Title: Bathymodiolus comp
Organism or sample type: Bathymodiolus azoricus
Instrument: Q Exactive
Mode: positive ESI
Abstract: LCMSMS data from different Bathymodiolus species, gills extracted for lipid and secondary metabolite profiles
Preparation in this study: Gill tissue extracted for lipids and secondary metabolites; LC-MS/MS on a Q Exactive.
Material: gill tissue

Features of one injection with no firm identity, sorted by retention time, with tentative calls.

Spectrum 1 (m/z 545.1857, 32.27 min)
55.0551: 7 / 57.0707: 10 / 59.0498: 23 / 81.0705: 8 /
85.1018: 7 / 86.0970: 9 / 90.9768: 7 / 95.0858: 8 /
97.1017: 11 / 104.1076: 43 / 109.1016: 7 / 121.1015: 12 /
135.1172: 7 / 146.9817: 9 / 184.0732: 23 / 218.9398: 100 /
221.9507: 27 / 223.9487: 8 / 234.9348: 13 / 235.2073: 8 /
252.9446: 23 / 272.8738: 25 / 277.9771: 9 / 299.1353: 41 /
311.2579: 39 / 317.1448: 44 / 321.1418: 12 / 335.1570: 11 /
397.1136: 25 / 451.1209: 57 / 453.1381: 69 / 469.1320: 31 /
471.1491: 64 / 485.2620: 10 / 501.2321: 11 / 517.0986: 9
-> Small ions: 135.1172 C10H15+, 121.1015 C9H13+, 109.1016 C8H13+, 104.1076 C5H14NO+, 97.1017 C7H13+, 95.0858 C7H11+, 86.0970 C5H12N+, 85.1018 C6H13+, 81.0705 C6H9+, 59.0498 C3H7O+. No confident formula. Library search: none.

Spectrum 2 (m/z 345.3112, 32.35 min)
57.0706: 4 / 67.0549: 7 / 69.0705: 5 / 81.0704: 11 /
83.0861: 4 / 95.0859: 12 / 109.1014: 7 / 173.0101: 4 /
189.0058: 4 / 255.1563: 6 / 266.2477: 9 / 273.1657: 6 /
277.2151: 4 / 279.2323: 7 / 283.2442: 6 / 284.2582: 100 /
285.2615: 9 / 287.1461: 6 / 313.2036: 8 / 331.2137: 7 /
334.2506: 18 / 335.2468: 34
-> Small ions: 109.1014 C8H13+, 95.0859 C7H11+, 81.0704 C6H9+, 69.0705 C5H9+, 67.0549 C5H7+. No confident formula. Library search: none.

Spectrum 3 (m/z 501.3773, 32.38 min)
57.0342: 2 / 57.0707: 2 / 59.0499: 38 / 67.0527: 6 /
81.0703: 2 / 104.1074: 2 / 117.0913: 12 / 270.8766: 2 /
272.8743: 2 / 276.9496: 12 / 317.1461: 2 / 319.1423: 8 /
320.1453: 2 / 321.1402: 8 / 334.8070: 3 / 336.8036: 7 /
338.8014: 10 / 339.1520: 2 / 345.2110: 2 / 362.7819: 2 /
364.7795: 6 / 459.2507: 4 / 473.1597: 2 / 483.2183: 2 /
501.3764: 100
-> Small ions: 117.0913 C6H13O2+, 57.0342 C3H5O+. No confident formula. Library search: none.

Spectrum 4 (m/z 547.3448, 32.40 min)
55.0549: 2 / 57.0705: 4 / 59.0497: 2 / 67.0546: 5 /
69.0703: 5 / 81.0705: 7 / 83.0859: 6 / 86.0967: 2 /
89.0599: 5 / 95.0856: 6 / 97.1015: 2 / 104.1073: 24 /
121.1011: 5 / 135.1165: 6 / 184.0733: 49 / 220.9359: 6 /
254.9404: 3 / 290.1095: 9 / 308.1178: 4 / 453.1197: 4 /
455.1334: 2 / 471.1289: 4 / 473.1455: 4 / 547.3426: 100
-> Small ions: 121.1011 C9H13+, 104.1073 C5H14NO+, 95.0856 C7H11+, 89.0599 C4H9O2+, 83.0859 C6H11+, 81.0705 C6H9+, 69.0703 C5H9+, 67.0546 C5H7+, 57.0705 C4H9+. No confident formula. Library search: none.

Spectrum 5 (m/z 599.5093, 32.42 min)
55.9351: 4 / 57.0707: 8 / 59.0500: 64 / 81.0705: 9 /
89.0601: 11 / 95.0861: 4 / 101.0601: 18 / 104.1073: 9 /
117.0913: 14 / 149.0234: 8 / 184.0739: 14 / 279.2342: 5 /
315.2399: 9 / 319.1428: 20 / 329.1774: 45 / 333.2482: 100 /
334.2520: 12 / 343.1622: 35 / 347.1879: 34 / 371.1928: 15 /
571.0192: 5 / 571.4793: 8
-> Small ions: 117.0913 C6H13O2+, 104.1073 C5H14NO+, 101.0601 C5H9O2+, 89.0601 C4H9O2+, 81.0705 C6H9+. No confident formula. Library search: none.

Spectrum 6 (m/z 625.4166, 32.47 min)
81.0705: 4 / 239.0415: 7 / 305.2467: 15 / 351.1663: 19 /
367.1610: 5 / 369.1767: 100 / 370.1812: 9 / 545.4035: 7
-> Tentative formulas, best first: C32H57N4O8+ 0.17. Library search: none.

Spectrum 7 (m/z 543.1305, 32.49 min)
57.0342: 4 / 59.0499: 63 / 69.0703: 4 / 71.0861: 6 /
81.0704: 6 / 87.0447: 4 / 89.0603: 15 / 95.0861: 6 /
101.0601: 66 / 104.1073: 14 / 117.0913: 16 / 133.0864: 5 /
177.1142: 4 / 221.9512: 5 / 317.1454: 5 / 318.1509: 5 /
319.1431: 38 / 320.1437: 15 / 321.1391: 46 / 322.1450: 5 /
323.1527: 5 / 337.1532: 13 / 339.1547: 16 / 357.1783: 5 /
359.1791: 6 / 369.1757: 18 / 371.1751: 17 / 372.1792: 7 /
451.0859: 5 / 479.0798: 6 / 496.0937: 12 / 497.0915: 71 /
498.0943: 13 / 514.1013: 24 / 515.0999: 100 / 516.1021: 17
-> Mass differences fit C2H4 to 515.0999, C2H6O to 497.0915. Small ions: 133.0864 C6H13O3+, 117.0913 C6H13O2+, 104.1073 C5H14NO+, 101.0601 C5H9O2+, 95.0861 C7H11+, 89.0603 C4H9O2+, 81.0704 C6H9+, 71.0861 C5H11+. No confident formula. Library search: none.

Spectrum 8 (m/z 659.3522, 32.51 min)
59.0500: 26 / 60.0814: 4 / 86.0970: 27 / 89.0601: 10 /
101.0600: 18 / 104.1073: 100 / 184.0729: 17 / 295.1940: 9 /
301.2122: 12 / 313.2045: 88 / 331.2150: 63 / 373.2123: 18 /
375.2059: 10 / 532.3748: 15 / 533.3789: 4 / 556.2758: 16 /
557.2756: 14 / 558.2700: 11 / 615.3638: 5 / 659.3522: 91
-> Small ions: 104.1073 C5H14NO+, 101.0600 C5H9O2+, 89.0601 C4H9O2+, 86.0970 C5H12N+. No confident formula. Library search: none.

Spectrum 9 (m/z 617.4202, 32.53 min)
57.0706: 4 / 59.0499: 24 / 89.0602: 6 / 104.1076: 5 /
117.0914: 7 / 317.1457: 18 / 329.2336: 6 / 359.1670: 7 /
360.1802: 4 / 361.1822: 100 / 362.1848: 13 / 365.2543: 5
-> Small ions: 117.0914 C6H13O2+, 104.1076 C5H14NO+, 89.0602 C4H9O2+. No confident formula. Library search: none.

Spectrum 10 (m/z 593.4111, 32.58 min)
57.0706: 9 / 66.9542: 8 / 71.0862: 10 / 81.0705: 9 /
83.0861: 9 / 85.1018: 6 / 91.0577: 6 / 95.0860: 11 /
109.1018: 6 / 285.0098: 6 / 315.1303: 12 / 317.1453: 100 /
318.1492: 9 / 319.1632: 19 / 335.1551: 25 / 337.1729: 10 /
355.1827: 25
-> Small ions: 109.1018 C8H13+, 95.0860 C7H11+, 85.1018 C6H13+, 83.0861 C6H11+, 81.0705 C6H9+, 71.0862 C5H11+, 57.0706 C4H9+. No confident formula. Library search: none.

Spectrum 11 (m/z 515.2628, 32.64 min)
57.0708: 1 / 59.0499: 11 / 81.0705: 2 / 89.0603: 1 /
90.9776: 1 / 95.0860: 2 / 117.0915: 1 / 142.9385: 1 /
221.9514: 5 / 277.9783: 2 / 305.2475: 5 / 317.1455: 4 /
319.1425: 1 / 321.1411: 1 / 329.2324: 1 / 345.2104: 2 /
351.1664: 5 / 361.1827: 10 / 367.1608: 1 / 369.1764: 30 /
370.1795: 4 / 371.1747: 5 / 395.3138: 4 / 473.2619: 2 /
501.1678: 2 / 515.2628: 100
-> Small ions: 95.0860 C7H11+, 81.0705 C6H9+. No confident formula. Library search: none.

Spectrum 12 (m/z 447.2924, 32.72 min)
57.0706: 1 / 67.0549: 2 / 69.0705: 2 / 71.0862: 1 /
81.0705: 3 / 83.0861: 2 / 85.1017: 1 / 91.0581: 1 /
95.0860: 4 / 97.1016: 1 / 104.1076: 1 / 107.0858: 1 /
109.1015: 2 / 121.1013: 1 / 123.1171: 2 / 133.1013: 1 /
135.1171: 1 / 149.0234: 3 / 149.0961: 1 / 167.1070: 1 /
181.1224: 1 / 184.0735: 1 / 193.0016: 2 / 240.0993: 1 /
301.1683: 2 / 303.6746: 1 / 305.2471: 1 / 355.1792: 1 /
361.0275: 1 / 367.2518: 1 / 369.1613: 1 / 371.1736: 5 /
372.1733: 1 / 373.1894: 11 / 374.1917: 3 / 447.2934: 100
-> Ion formula C21H44NaO8+; adduct and structure open. Another ion of the same compound would help confirm this.

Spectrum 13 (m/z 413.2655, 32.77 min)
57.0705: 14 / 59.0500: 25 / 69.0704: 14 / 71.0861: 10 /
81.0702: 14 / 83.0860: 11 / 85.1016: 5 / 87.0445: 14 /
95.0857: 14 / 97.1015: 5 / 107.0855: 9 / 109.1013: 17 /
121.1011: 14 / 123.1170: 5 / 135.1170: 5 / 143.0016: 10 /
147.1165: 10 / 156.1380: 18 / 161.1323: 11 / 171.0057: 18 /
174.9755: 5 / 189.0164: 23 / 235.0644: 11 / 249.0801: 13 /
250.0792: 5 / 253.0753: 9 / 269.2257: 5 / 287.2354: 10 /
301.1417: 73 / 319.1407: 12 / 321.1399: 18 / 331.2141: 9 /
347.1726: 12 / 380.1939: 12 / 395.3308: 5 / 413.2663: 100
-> Tentative composition C24H38NaO4+.
Chance of each structure for C24H38O4 [M+Na]+: Diisooctyl phthalate, CC(C)CCCCCOC(=O)c1ccccc1C(=O)OCCCCCC(C)C: 17% | CCCCCCC(C)OC(=O)c1ccccc1C(=O)OC(C)CCCCCC: 8% | Dioctyl Phthalate, CCCCCCCCOC(=O)c1ccccc1C(=O)OCCCCCCCC: 6% | none of these: 69%
Fragment ions: 413.2663 precursor | 301.1417 C16H22NaO4+ | 287.2354 C18H32NaO+ | 189.0164 C8H6NaO4+ | 161.1323 C12H17+ | 147.1165 C11H15+ | 135.1170 C10H15+ | 123.1170 C9H15+ | 121.1011 C9H13+ | 109.1013 C8H13+ | 107.0855 C8H11+ | 97.1015 C7H13+ | 95.0857 C7H11+ | 87.0445 C4H7O2+ | 85.1016 C6H13+ | 83.0860 C6H11+ | 81.0702 C6H9+ | 71.0861 C5H11+ | 69.0704 C5H9+ | 59.0500 C3H7O+ | 57.0705 C4H9+

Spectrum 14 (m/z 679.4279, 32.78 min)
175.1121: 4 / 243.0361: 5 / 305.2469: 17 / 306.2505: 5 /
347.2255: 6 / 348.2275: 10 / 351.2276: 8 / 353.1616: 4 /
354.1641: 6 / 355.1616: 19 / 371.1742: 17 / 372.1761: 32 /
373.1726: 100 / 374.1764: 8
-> Tentative formulas, best first: C35H59N4O9+ 0.08. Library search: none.

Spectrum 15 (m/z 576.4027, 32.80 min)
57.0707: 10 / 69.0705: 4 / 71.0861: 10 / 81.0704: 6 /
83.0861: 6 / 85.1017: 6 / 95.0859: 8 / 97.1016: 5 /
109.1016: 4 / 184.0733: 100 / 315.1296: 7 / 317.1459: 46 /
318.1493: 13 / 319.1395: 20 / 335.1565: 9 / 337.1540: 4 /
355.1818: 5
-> Likely the lipid LPC 22:2 (C30H58NO7P, [M+H]+).
Fragment ions: 184.0733 C5H15NO4P+ | 109.1016 C8H13+ | 97.1016 C7H13+ | 95.0859 C7H11+ | 85.1017 C6H13+ | 83.0861 C6H11+ | 81.0704 C6H9+ | 71.0861 C5H11+ | 69.0705 C5H9+ | 57.0707 C4H9+

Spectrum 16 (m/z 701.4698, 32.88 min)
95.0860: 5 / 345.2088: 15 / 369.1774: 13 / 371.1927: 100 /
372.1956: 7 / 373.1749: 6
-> Small ions: 95.0860 C7H11+. Tentative formulas, best first: C35H65N4O10+ 0.09. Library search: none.
